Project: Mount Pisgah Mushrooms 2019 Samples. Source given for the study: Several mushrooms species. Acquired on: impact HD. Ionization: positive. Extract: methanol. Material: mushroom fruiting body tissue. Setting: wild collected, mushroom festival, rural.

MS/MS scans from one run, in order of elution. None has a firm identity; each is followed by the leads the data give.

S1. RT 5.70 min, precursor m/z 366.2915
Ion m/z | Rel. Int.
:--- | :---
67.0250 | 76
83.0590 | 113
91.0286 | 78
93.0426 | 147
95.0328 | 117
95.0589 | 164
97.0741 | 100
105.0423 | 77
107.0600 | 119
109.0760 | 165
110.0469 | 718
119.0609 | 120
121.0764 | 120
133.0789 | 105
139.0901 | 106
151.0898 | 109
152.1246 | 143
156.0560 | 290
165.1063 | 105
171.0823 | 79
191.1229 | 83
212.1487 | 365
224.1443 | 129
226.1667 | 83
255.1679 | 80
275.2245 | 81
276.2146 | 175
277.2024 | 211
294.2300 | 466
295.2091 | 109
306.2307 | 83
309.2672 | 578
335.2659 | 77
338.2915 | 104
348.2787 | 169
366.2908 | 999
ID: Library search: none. Formula: undetermined. Neutral losses: H2O to 348.2787. Fragments with one fitting formula: 121.0764 C7H9N2+, 109.0760 C6H9N2+, 107.0600 C6H7N2+, 91.0286 C5H3N2+.

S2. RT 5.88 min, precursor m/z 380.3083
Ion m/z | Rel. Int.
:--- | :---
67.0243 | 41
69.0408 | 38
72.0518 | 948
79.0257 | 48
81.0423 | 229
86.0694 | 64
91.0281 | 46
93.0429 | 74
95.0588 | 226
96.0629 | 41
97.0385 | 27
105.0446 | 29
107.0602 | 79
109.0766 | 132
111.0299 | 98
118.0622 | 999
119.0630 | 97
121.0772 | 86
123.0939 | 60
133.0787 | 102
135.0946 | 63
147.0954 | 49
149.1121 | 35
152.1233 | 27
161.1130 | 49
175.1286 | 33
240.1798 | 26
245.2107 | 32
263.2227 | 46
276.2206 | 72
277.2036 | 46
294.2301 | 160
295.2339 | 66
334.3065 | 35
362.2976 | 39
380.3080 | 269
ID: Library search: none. Formula: undetermined. Fragments with one fitting formula: 109.0766 C6H9N2+, 107.0602 C6H7N2+.

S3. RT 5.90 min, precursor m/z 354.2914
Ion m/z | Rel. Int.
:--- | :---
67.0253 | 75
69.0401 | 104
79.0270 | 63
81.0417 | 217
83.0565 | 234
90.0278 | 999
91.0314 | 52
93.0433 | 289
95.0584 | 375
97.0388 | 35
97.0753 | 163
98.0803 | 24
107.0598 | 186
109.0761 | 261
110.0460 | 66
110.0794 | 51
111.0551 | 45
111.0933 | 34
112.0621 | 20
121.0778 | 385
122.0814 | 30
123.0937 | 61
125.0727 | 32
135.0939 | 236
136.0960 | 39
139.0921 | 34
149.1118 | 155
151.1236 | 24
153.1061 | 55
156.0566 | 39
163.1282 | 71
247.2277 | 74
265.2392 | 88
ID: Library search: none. Formula: undetermined. Fragments with one fitting formula: 109.0761 C6H9N2+, 107.0598 C6H7N2+, 97.0753 C5H9N2+.

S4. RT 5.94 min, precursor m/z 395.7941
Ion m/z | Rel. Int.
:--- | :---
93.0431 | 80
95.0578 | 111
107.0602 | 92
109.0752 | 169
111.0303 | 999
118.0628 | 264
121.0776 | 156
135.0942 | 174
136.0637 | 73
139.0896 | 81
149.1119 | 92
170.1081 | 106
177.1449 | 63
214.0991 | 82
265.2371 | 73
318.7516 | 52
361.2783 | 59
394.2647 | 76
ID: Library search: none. Formula: undetermined. Fragments with one fitting formula: 109.0752 C6H9N2+, 107.0602 C6H7N2+.

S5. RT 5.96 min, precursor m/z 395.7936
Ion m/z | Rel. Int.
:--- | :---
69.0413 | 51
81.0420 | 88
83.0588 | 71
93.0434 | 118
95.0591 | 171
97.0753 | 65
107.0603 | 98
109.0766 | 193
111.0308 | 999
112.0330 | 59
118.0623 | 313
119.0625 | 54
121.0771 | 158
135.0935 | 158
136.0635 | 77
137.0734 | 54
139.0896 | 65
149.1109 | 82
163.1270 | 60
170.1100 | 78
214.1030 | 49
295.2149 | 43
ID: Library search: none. Formula: undetermined. Fragments with one fitting formula: 109.0766 C6H9N2+, 107.0603 C6H7N2+, 97.0753 C5H9N2+.

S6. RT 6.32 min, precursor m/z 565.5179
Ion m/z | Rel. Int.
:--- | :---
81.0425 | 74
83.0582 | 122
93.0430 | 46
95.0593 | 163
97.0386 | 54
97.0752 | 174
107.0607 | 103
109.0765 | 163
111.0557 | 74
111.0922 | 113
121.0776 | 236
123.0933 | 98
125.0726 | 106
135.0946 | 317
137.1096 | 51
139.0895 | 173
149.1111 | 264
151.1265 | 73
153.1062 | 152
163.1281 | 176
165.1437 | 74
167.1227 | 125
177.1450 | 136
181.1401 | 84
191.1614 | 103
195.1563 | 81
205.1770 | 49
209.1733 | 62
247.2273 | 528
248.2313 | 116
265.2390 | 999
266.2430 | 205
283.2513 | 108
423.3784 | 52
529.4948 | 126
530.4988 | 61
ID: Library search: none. Formula: undetermined. Neutral losses: 2 H2O to 529.4948. Fragments with one fitting formula: 111.0922 C6H11N2+, 111.0557 C5H7N2O+, 109.0765 C6H9N2+, 107.0607 C6H7N2+, 97.0752 C5H9N2+.

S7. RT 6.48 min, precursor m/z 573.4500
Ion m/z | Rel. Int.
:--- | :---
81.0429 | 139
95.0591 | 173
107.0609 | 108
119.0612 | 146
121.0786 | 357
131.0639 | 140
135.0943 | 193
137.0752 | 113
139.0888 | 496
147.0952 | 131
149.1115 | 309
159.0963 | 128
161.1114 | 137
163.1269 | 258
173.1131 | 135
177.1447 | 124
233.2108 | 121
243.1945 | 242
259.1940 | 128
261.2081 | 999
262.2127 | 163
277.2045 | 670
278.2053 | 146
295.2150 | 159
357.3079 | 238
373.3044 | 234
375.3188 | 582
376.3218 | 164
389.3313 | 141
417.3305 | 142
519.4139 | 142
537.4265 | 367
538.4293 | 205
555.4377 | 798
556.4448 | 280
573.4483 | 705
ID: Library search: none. Formula: undetermined. Neutral losses: H2O to 555.4377, 2 H2O to 537.4265. Fragments with one fitting formula: 107.0609 C6H7N2+.

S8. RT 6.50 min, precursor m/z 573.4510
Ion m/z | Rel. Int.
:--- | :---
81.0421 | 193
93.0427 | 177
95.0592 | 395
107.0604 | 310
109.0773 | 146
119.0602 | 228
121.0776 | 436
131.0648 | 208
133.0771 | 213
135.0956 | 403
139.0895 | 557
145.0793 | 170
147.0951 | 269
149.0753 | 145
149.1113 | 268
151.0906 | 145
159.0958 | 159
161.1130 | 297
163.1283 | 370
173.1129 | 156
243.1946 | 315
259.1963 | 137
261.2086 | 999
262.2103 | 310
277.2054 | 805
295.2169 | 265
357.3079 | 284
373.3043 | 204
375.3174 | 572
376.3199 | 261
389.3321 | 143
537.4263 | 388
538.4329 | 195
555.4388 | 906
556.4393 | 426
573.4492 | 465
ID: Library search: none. Formula: undetermined. Neutral losses: H2O to 555.4388. Fragments with one fitting formula: 119.0602 C7H7N2+, 107.0604 C6H7N2+.

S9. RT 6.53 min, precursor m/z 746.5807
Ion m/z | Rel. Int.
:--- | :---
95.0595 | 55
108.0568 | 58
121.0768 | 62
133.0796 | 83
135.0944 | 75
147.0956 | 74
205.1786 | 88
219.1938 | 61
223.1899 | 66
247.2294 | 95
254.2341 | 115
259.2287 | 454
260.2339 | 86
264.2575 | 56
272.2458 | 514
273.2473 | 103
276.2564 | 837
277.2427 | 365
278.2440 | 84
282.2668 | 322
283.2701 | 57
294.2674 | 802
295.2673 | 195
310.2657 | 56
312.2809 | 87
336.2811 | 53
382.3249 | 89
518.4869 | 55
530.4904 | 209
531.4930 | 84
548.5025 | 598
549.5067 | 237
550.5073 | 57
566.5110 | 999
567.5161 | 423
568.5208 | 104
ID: Ion formula probably C41H80NO10+.

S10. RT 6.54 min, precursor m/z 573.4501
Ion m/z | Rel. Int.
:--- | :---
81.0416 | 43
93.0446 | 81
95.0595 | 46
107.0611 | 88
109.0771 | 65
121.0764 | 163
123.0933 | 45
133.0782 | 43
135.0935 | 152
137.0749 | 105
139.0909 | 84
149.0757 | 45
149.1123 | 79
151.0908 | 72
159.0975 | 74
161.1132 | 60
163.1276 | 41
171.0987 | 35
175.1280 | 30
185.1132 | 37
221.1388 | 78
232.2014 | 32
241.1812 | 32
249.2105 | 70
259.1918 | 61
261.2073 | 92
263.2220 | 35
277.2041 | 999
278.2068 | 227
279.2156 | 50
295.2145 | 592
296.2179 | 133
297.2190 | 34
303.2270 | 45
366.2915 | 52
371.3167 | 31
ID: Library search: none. Formula: undetermined. Fragments with one fitting formula: 121.0764 C7H9N2+, 93.0446 C5H5N2+.

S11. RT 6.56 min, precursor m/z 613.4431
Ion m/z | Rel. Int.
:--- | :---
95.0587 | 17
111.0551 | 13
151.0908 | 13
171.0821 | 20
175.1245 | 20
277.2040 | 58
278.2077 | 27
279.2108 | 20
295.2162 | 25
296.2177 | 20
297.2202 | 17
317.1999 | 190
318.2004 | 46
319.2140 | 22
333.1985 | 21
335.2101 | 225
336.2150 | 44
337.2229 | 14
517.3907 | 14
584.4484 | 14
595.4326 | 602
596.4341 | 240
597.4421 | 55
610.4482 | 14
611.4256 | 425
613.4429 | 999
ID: Ion formula probably C36H62NaO6+. A better scan would help confirm this.

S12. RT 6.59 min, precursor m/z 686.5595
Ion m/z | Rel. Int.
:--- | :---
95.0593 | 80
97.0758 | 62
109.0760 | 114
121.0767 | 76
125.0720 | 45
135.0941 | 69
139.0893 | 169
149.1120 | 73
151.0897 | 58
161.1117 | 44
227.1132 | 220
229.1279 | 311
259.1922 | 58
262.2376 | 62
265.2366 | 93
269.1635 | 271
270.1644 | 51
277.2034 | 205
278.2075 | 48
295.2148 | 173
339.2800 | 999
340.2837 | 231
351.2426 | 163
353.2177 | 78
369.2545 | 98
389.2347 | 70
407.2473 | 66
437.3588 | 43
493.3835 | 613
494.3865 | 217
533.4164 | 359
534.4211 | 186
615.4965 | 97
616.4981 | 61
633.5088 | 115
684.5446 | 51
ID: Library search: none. Formula: undetermined. Fragments with one fitting formula: 109.0760 C6H9N2+, 97.0758 C5H9N2+.

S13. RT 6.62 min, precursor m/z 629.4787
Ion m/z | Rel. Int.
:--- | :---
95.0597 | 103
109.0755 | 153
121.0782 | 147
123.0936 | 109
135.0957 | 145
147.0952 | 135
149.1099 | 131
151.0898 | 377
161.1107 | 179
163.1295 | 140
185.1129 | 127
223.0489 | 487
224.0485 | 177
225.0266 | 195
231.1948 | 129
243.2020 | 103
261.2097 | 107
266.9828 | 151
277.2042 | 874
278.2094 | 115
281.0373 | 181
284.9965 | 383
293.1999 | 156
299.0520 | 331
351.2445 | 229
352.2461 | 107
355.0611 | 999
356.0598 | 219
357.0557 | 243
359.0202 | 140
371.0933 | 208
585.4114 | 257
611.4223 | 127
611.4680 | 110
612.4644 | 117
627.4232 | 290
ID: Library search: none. Formula: undetermined. Neutral losses: H2O to 611.4680. Fragments with one fitting formula: 109.0755 C6H9N2+, 95.0597 C5H7N2+.

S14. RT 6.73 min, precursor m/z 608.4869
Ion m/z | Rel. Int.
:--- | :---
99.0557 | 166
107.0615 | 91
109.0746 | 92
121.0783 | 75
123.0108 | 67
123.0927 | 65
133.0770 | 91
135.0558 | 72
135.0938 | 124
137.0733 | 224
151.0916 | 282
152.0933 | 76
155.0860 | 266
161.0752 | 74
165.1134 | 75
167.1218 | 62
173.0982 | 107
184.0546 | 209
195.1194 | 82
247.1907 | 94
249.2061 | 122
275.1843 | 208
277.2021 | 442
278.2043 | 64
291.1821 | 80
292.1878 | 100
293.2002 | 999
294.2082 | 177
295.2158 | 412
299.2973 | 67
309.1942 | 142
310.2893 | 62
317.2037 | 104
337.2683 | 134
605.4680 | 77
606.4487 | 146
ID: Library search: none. Formula: undetermined. Fragments with one fitting formula: 155.0860 C12H11+, 99.0557 C4H7N2O+.

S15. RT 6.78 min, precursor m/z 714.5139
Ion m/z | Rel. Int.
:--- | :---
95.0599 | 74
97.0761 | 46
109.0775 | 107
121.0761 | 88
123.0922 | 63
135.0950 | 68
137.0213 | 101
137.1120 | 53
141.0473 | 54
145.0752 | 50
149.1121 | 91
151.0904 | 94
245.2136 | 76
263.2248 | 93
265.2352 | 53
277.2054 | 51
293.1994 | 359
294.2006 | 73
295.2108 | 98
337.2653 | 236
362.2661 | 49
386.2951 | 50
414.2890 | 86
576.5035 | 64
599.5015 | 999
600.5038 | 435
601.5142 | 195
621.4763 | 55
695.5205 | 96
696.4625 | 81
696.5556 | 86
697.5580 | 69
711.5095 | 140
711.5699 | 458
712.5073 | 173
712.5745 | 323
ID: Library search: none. Formula: undetermined. Fragments with one fitting formula: 123.0922 C7H11N2+, 121.0761 C7H9N2+, 95.0599 C5H7N2+.

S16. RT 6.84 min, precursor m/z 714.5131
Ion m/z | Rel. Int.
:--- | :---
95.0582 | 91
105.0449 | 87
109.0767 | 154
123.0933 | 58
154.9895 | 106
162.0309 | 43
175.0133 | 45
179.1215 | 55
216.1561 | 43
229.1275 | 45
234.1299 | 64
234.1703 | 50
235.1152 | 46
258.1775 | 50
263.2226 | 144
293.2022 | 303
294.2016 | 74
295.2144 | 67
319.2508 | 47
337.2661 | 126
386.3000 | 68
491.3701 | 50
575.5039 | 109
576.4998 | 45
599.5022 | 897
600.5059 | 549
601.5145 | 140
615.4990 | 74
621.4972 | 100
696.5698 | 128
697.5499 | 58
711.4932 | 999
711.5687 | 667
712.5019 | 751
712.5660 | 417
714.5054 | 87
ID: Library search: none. Formula: undetermined. Fragments with one fitting formula: 109.0767 C6H9N2+, 105.0449 C6H5N2+.
